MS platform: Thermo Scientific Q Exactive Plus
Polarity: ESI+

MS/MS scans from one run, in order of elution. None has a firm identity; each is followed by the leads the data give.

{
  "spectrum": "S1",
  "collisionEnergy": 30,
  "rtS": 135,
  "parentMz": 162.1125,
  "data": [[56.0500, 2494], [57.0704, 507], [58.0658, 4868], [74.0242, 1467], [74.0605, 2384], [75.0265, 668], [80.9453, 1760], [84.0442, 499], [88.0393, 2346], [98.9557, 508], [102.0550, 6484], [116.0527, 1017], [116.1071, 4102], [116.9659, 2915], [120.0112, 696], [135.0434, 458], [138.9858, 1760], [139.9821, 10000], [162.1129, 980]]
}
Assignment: Composition C7H16NO3+; not identified further. Likely class: Carboxylic acids and derivatives. Confidence 0.98.
Fragment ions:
- 162.1129 C7H16NO3+ precursor
- 116.1071 C6H14NO+ loss of CH2O2
- 102.0550 C4H8NO2+ loss of C3H8O
- 88.0393 C3H6NO2+ loss of C4H10O
- 84.0442 C4H6NO+ loss of C3H10O2
- 74.0605 C3H8NO+ loss of C4H8O2
- 74.0242 C2H4NO2+ loss of C5H12O
- 58.0658 C3H8N+
- 57.0704 C4H9+
- 56.0500 C3H6N+

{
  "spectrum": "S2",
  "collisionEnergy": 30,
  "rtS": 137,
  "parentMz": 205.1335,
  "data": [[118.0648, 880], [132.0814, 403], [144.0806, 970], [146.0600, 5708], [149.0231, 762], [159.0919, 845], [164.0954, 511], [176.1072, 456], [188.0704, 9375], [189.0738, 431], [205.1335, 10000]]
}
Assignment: Composition C12H17N2O+; not identified further. The spectrum may be mixed.

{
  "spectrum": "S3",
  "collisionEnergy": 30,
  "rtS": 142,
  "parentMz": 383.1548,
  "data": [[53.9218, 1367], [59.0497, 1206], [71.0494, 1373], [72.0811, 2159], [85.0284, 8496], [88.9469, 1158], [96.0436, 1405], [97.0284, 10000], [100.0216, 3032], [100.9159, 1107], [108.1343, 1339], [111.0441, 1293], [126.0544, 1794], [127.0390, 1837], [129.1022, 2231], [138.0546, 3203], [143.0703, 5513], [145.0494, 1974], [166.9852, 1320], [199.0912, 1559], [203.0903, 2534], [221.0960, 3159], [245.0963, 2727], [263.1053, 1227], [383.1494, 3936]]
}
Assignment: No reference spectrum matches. No confident formula. Precursor loses C12H20O10 to 59.0497. By mass alone: 143.0703 C7H11O3+, 129.1022 C6H13N2O+, 127.0390 C6H7O3+, 111.0441 C6H7O2+, 97.0284 C5H5O2+, 85.0284 C4H5O2+, 72.0811 C4H10N+, 71.0494 C4H7O+, 59.0497 C3H7O+.

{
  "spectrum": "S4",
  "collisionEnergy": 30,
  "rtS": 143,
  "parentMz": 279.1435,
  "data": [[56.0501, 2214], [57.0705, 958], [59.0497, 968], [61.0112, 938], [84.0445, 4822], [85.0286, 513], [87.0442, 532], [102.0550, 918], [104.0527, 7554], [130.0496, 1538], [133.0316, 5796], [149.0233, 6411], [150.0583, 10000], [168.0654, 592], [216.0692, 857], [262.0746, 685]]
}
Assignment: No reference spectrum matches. No confident formula. By mass alone: 168.0654 C8H10NO3+, 130.0496 C5H8NO3+, 102.0550 C4H8NO2+, 87.0442 C4H7O2+, 85.0286 C4H5O2+, 84.0445 C4H6NO+, 59.0497 C3H7O+, 57.0705 C4H9+, 56.0501 C3H6N+. The spectrum may be mixed.

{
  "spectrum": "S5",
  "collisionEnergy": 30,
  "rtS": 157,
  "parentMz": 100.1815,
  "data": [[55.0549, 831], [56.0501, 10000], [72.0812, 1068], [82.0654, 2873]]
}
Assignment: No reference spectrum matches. No confident formula. The spectrum may be mixed.

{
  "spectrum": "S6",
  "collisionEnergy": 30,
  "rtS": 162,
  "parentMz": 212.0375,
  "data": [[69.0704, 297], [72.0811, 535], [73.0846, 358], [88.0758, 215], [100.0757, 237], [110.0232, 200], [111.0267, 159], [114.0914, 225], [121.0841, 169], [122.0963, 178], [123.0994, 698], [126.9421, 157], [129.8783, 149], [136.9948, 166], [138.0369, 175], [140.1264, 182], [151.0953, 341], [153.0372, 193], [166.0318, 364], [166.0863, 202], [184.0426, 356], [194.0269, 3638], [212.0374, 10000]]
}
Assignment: Tentative composition C9H10NO3S+. Confidence 0.74.
Fragment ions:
- 212.0374 C9H10NO3S+ precursor
- 194.0269 C9H8NO2S+ loss of H2O
- 184.0426 C8H10NO2S+ loss of CO
- 166.0318 C8H8NOS+ loss of CH2O2
- 153.0372 C8H9OS+ loss of CHNO2
- 138.0369 C7H8NS+ loss of C2H2O3
- 111.0267 C6H7S+
- 110.0232 C5H4NO2+

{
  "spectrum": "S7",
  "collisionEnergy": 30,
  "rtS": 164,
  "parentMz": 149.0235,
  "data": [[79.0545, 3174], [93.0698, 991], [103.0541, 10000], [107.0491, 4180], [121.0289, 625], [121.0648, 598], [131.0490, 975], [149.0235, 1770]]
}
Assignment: Composition C8H5O3+; not identified further. This scan alone may not settle the call. Some main peaks are unassigned, so the spectrum may be mixed. The spectrum may be mixed.

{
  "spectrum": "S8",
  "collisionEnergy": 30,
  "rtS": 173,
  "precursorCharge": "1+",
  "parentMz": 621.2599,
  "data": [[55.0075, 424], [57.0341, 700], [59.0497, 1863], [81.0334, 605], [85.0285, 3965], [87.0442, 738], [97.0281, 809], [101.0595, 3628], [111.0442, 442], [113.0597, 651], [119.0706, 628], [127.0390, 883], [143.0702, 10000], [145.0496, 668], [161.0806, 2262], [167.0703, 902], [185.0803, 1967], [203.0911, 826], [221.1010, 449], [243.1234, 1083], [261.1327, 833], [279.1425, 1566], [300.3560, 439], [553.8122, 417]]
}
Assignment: C24H45O18+; most likely C24H44O18 as [M+H]+. No structure assigned. Confidence 0.77.
Fragment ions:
- 279.1425 C12H23O7+
- 261.1327 C12H21O6+
- 243.1234 C12H19O5+
- 221.1010 C9H17O6+
- 203.0911 C9H15O5+
- 185.0803 C9H13O4+
- 167.0703 C9H11O3+
- 161.0806 C7H13O4+
- 145.0496 C6H9O4+
- 143.0702 C7H11O3+
- 127.0390 C6H7O3+
- 119.0706 C5H11O3+
- 113.0597 C6H9O2+
- 111.0442 C6H7O2+
- 101.0595 C5H9O2+
- 97.0281 C5H5O2+
- 87.0442 C4H7O2+
- 85.0285 C4H5O2+
- 81.0334 C5H5O+
- 59.0497 C3H7O+
- 57.0341 C3H5O+

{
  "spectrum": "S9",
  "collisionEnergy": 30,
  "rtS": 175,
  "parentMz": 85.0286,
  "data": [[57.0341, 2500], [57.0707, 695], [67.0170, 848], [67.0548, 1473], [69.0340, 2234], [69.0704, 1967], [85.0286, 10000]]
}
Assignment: Tentative composition C4H5O2+. Possibly formed in the source.

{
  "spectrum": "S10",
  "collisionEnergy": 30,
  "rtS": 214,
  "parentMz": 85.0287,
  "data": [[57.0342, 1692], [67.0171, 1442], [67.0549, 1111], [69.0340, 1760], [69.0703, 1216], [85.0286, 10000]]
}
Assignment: Composition C4H5O2+; not identified further. Possibly formed in the source.

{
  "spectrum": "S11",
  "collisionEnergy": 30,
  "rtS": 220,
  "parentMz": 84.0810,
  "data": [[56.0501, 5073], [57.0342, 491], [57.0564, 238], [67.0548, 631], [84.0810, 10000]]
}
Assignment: C5H10N+; most likely C5H9N as [M+H]+. No structure assigned. Confidence 0.70.
Fragment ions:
- 84.0810 C5H10N+ precursor
- 67.0548 C5H7+ loss of NH3
- 56.0501 C3H6N+ loss of C2H4
Candidates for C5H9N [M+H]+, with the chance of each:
- 0.24 Pentanenitrile, CCCCC#N
- 0.04 2-methyl-3-methylideneazetidine, C=C1CNC1C
- 0.72 not listed

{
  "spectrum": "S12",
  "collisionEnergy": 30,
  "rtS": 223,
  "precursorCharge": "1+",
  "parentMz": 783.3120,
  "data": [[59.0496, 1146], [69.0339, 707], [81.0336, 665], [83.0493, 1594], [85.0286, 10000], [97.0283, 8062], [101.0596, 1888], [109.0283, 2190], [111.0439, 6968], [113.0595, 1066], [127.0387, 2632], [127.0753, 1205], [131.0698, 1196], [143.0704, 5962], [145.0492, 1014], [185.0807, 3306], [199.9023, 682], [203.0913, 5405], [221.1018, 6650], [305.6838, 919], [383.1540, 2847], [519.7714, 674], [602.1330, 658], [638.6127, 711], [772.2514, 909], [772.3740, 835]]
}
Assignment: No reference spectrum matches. No confident formula. By mass alone: 143.0704 C7H11O3+, 127.0753 C7H11O2+, 111.0439 C6H7O2+, 109.0283 C6H5O2+, 101.0596 C5H9O2+, 97.0283 C5H5O2+, 85.0286 C4H5O2+, 83.0493 C5H7O+, 81.0336 C5H5O+, 69.0339 C4H5O+, 59.0496 C3H7O+.

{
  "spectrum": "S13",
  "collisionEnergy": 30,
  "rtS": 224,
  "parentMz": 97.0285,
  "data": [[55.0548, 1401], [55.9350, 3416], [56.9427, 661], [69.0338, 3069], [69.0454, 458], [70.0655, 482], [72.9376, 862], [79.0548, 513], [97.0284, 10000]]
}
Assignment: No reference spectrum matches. No confident formula. Precursor loses CO to 69.0338. By mass alone: 69.0338 C4H5O+. The spectrum may be mixed.

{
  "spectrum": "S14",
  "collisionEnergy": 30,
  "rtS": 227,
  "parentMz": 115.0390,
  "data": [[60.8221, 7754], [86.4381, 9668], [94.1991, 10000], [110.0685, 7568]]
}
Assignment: Tentative composition C5H7O3+. Another ion of the same compound would help confirm this. Some main peaks are unassigned, so the spectrum may be mixed. The spectrum may be mixed.

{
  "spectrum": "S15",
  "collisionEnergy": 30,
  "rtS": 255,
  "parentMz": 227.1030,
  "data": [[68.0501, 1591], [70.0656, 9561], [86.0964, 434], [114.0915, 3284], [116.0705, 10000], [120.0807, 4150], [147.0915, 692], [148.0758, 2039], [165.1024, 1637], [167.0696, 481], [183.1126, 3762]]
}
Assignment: Tentative composition C10H15N2O4+. Confidence 0.74.
Fragment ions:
- 183.1126 C9H15N2O2+ loss of CO2
- 167.0696 C9H11O3+ loss of CH4N2O
- 165.1024 C9H13N2O+ loss of CH2O3
- 148.0758 C9H10NO+ loss of CH5NO3
- 147.0915 C9H11N2+ loss of CH4O4
- 120.0807 C8H10N+
- 116.0705 C5H10NO2+
- 114.0915 C6H12NO+
- 86.0964 C5H12N+
- 70.0656 C4H8N+
- 68.0501 C4H6N+
